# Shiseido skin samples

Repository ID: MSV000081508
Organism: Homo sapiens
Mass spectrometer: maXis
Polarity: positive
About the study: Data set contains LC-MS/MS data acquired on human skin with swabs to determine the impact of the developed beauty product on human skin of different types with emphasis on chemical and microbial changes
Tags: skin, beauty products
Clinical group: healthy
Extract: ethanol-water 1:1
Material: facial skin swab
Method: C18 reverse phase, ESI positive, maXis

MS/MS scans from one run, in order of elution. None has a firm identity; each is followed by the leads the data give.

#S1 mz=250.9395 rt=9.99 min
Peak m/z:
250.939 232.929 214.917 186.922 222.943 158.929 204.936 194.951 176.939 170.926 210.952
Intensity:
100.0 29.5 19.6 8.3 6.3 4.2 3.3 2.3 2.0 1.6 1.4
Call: Reads as inorganic or metal-containing ion. Confidence 0.80.

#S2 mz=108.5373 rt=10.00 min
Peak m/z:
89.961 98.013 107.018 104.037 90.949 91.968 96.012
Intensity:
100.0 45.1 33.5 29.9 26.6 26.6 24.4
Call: Reads as inorganic or metal-containing ion. Confidence 0.80.

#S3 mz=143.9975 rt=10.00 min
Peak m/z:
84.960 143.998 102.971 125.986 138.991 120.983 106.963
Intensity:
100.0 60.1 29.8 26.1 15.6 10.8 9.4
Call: Reads as inorganic or metal-containing ion. Confidence 0.80.
